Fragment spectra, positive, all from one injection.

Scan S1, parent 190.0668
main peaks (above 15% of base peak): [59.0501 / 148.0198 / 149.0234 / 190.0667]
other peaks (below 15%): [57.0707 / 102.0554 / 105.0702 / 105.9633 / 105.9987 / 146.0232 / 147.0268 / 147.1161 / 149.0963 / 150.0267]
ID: Precursor loses C3H6 to 148.0198. Low-mass fragments fit 102.0554 C4H8NO2+. It comes off at 288 s.

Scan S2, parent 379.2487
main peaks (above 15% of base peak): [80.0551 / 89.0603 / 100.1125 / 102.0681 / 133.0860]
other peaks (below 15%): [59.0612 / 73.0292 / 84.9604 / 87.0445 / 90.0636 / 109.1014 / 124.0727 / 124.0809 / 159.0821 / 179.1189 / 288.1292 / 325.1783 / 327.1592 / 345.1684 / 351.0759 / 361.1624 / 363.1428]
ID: Low-mass fragments fit 133.0860 C6H13O3+, 100.1125 C6H14N+, 87.0445 C4H7O2+. Possible markers: 133.0860 (polyethylene glycol unit). It comes off at 294 s.

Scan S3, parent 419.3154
main peaks (above 15% of base peak): [57.0708 [C4H9+] / 59.0613 / 71.0863 [C5H11+] / 85.1017 [C6H13+] / 100.1125 / 149.0234 [C8H5O3+]]
other peaks (below 15%): [67.0181 / 86.0970 / 103.0054 / 141.8650 / 240.7565 / 331.9645]
ID: Best ion formula, uncertain: C26H43O4+. The call may need more than this one scan. Estimated probability 0.79. It comes off at 451 s.

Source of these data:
Study organism: Water
Preparation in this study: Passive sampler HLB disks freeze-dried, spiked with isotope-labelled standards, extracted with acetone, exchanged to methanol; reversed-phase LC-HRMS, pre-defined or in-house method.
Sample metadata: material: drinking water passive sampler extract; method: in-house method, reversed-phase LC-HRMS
